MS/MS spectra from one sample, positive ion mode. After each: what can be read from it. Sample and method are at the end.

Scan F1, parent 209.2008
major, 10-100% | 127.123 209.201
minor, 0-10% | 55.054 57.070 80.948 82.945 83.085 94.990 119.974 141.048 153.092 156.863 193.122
Tentative composition C13H25N2+. This spectrum alone may not be enough to confirm it. Retention time: 78 s.

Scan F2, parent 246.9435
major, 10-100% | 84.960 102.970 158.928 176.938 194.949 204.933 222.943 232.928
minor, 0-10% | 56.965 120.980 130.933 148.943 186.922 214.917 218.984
Likely inorganic or metal-containing ion. Retention time: 92 s.

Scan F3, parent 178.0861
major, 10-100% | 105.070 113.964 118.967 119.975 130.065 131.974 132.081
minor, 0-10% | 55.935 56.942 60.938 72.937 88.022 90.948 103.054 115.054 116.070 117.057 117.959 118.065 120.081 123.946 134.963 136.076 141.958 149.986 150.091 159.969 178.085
Precursor loses CH2O2 to 132.081. Main product ions: 132.081 C9H10N+, 130.065 C9H8N+. Ion C10H12NO2+, likely [M+H]+ of C10H11NO2; structure open. Retention time: 110 s.
Chance of each structure for C10H11NO2 [M+H]+: 1,2,3,4-Tetrahydroisoquinoline-3-carboxylic acid, O=C(O)C1Cc2ccccc2CN1 (35%); [(3S)-1,2,3,4-tetrahydroisoquinolin-3-yl] formate, O=COC1Cc2ccccc2CN1 (3%); other (62%)

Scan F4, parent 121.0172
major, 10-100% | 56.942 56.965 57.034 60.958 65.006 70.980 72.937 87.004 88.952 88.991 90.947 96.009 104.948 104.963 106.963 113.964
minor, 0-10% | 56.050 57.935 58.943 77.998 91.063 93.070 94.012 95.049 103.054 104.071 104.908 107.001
Precursor loses CH4O to 88.991. Low-mass fragments fit 57.034 C3H5O+. Retention time: 94 s.

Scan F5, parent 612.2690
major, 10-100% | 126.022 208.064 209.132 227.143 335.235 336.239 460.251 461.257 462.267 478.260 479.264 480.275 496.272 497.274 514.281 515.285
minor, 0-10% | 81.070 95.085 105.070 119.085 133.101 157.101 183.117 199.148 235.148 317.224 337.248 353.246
Ion C26H47N2O10S2+, likely [M+NH4]+ of C26H43NO10S2; structure open. The selected precursor is its M+1 isotope peak. Retention time: 100 s.

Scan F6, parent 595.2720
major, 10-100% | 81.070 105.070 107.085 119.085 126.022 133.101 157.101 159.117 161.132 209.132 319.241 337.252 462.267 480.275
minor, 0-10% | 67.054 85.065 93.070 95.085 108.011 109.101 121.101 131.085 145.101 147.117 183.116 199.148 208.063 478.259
Tentative composition C26H47N2O9S2+. This ion alone may not settle the call. Retention time: 97 s.

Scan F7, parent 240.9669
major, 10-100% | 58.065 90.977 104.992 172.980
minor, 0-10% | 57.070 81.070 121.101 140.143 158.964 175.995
Reads as salt cluster ion (C4H5O6Na4+). Retention time: 88 s.

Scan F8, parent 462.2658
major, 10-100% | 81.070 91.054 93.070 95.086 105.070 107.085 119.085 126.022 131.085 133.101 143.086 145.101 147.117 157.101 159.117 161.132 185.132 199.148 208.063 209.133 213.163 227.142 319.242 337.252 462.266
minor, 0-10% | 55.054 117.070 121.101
Fragment formulas: 337.252 C24H33O+, 199.148 C15H19+, 159.117 C12H15+, 126.022 C2H8NO3S+, 105.070 C8H9+, 81.070 C6H9+. Tentative composition C26H40NO4S+. Retention time: 95 s.

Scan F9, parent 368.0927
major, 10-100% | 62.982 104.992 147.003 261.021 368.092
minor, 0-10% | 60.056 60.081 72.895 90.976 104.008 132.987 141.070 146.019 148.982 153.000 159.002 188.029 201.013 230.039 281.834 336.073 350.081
Precursor loses H2O to 350.081. Low-mass fragments fit 141.070 C11H9+, 60.081 C3H10N+. Retention time: 89 s.

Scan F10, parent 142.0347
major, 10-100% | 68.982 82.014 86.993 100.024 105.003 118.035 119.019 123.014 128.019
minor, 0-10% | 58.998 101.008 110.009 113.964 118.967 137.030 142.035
Precursor loses C2H2O to 100.024, C2H4O2 to 82.014. Retention time: 90 s.

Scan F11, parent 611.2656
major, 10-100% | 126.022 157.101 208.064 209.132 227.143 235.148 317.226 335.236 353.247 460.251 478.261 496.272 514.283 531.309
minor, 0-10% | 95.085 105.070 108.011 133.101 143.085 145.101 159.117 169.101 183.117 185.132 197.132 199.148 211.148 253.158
Precursor loses SO3 to 531.309. Peaks explained: 514.283 C26H44NO7S+, 208.064 C7H14NO4S+, 157.101 C12H13+, 126.022 C2H8NO3S+. Ion C26H47N2O10S2+, likely [M+NH4]+ of C26H43NO10S2; structure open. Retention time: 95 s.
Chance of each structure for C26H43NO10S2 [M+NH4]+: CC(CCC(=O)NCCS(=O)(=O)O)C1CCC2C3C(=O)CC4CC(OS(=O)(=O)O)CCC4(C)C3CC(O)C12C (in silico) (6%); CC(CCC(=O)NCCS(=O)(=O)O)C1CCC2C3C(OS(=O)(=O)O)CC4CC(=O)CCC4(C)C3CC(O)C12C (in silico) (4%); other (90%)

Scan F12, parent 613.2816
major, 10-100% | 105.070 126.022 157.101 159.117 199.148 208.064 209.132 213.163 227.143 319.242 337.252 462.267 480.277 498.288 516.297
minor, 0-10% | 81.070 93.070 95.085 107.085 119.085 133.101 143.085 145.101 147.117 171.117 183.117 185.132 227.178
Assigned ions: 516.297 C26H46NO7S+, 159.117 C12H15+, 126.022 C2H8NO3S+. Ion formula C26H49N2O10S2+; adduct and structure open. Retention time: 95 s.

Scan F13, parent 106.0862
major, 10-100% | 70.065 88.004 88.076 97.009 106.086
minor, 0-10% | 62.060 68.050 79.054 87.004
Precursor loses H2O to 88.076, 2 H2O to 70.065. Likely Diethanolamine, OCCNCCO (C4H11NO2, [M+H]+). Likely class: Organonitrogen compounds. Retention time: 64 s.
Chance of each structure for C4H11NO2 [M+H]+: Diethanolamine, OCCNCCO (88%); other (12%)

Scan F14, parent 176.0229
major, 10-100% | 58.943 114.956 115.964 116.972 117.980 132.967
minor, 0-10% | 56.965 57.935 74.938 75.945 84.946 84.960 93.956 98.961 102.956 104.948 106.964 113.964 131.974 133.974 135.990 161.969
Likely inorganic or metal-containing ion. Retention time: 94 s.

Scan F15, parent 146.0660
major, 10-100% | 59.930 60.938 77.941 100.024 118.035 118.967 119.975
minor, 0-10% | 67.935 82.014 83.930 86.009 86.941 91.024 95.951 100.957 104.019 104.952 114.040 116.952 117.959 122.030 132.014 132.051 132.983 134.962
Precursor loses C2H4 to 118.035, C2H6O to 100.024. Retention time: 90 s.

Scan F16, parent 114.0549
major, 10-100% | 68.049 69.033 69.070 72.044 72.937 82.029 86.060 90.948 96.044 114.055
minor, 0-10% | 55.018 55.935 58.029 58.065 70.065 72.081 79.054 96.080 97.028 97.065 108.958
Precursor loses H2O to 96.044, CO to 86.060, CH4O to 82.029, CH2O2 to 68.049. Main product ions: 96.044 C5H6NO+, 86.060 C4H8NO+, 82.029 C4H4NO+, 68.049 C4H6N+. Ion formula C5H8NO2+; adduct and structure open. Retention time: 130 s.

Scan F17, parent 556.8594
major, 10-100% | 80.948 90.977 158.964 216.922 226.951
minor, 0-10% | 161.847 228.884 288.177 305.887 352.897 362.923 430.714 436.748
Likely inorganic or metal-containing ion. Retention time: 85 s.

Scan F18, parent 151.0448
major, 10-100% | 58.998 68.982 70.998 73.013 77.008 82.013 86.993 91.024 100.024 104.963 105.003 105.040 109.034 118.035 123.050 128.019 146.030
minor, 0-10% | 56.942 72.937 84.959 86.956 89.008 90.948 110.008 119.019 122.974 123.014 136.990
Precursor loses CO to 123.050, C2H2O to 109.034, C2H6O to 105.003, C2H4O2 to 91.024. Retention time: 91 s.

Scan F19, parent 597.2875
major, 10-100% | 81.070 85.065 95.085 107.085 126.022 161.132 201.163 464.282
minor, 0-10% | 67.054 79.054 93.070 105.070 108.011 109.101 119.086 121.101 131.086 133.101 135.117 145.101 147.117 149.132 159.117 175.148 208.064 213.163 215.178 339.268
Ion formula C26H49N2O9S2+; adduct and structure open. Likely class: Steroids and steroid derivatives. Retention time: 95 s.

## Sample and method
Mass spectrometer: Q Exactive
Run details: run type: blank
Study: BAAT knockout mouse metabolome
Keywords: Mouse, bile acid, BAAT
